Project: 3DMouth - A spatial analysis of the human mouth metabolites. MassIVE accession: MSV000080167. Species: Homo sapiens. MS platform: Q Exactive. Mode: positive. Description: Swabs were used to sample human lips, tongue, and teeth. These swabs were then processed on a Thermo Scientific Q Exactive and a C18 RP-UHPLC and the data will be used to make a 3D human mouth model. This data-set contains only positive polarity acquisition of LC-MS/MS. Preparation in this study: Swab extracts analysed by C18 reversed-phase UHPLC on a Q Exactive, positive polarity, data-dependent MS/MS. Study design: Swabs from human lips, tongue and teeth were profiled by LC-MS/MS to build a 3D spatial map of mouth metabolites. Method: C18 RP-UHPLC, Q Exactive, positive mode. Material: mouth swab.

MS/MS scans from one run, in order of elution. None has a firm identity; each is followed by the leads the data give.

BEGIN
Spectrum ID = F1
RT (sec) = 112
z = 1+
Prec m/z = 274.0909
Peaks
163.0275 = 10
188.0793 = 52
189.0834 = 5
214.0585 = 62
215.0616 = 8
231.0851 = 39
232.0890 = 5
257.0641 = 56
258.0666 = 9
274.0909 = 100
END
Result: Ion formula probably C10H13N5NaO3+. (p = 0.59).
Peak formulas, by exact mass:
m/z 214.0585 C9H9N3NaO2+
m/z 231.0851 C9H12N4NaO2+
m/z 257.0641 C10H10N4NaO3+
m/z 274.0909 C10H13N5NaO3+ precursor

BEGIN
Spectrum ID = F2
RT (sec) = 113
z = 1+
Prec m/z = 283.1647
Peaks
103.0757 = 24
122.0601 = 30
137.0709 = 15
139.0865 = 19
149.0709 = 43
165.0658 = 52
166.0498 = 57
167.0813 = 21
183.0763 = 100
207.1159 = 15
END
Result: Ion C14H23N2O4+, likely [M+H]+ of C14H22N2O4; structure open. This scan alone may not settle the call. (p = 0.84).
Peak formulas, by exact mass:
m/z 103.0757 C5H11O2+
m/z 122.0601 C7H8NO+
m/z 137.0709 C7H9N2O+
m/z 139.0865 C7H11N2O+
m/z 149.0709 C8H9N2O+
m/z 165.0658 C8H9N2O2+
m/z 166.0498 C8H8NO3+
m/z 167.0813 C8H11N2O2+
m/z 183.0763 C8H11N2O3+

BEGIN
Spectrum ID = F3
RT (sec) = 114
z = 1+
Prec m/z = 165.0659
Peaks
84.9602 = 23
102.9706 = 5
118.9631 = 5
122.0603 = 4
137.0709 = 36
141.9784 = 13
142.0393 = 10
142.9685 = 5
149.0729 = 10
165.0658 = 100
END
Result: Ion formula probably C8H9N2O2+.

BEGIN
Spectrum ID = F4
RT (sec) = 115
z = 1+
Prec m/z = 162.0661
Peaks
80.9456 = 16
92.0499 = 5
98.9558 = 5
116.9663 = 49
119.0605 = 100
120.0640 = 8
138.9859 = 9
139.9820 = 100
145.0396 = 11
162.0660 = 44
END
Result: Ion C8H8N3O+, likely [M+H]+ of C8H7N3O; structure open. Some main peaks are unassigned, so the spectrum may be mixed.

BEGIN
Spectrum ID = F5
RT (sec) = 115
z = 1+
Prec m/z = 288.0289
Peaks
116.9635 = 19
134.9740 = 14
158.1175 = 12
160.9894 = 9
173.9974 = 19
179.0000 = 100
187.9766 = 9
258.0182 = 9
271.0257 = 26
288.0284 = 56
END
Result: Reads as iron adduct ion (FeC10H16O6+). (p = 0.79)

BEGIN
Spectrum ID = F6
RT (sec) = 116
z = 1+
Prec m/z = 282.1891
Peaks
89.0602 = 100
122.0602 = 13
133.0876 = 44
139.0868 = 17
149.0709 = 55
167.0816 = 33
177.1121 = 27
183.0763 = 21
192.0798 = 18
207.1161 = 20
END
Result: Fragments with one fitting formula: 89.0602 C4H9O2+. Possible markers: 89.0602 (polyethylene glycol unit).

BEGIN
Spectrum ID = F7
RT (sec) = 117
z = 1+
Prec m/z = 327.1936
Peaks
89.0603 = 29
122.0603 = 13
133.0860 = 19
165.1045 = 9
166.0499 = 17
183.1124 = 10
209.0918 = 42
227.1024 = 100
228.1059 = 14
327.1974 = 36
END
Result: Fragments with one fitting formula: 89.0603 C4H9O2+. Possible markers: 89.0603 (polyethylene glycol unit).

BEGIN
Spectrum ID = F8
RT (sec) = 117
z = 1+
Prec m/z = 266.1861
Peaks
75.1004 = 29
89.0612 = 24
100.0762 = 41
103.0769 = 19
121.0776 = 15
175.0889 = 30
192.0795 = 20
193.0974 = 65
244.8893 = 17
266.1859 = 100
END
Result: Composition C14H24N3O2+; not identified further. This scan alone may not settle the call. (p = 0.97).
Peak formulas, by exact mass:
m/z 100.0762 C5H10NO+
m/z 103.0769 C5H11O2+
m/z 121.0776 C7H9N2+
m/z 193.0974 C10H13N2O2+
m/z 266.1859 C14H24N3O2+ precursor

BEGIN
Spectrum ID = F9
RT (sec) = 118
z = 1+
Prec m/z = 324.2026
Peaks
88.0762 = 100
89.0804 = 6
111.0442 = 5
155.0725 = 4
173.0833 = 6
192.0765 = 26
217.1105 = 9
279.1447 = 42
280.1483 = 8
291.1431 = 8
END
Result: Composition C14H30NO7+; not identified further. This scan alone may not settle the call. (p = 0.92).
Peak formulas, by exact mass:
m/z 111.0442 C6H7O2+
m/z 279.1447 C12H23O7+

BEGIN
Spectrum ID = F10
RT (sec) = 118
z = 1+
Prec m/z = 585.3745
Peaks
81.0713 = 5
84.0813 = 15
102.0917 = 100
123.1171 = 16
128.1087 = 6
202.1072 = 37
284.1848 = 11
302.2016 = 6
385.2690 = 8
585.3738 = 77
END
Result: Ion formula probably C30H53N2O9+. (p = 0.69).
Candidates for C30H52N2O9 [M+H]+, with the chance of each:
10% CC1(C)CC(OC(=O)CCC(=O)OC2CC(C)(C)N(CCOC(=O)CCC(=O)O)C(C)(C)C2)CC(C)(C)N1CCO (in silico)
90% none of these
Peak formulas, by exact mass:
m/z 81.0713 C6H9+
m/z 84.0813 C5H10N+
m/z 102.0917 C5H12NO+
m/z 123.1171 C9H15+
m/z 128.1087 C7H14NO+
m/z 202.1072 C9H16NO4+
m/z 284.1848 C15H26NO4+
m/z 385.2690 C20H37N2O5+
m/z 585.3738 C30H53N2O9+ precursor

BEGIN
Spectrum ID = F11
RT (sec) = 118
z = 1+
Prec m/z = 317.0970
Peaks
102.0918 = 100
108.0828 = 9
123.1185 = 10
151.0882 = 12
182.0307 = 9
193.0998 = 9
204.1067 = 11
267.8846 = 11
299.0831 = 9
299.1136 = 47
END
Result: Fragments with one fitting formula: 108.0828 C7H10N+.

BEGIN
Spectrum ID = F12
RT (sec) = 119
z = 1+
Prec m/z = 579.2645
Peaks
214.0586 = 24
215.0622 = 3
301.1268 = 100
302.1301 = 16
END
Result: Ion formula probably C24H44NaO14+. Another ion of the same compound would help confirm this. (p = 0.60)

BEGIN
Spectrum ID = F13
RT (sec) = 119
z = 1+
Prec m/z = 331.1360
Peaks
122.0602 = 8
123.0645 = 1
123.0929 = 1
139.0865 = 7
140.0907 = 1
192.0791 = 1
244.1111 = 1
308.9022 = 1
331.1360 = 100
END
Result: Composition C13H24NaO8+; not identified further. Another ion of the same compound would help confirm this.

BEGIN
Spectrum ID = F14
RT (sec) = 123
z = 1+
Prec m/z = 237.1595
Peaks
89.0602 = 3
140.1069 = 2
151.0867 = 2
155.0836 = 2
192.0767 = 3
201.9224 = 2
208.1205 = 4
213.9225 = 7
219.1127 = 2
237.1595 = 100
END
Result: Ion formula probably C13H21N2O2+. This scan alone may not settle the call.

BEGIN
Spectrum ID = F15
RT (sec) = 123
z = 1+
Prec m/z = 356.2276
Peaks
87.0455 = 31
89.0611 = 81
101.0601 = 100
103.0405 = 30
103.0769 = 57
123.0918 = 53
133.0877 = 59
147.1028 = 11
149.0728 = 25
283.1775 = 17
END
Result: Fragments with one fitting formula: 89.0611 C4H9O2+, 87.0455 C4H7O2+. Possible markers: 89.0611 (polyethylene glycol unit).
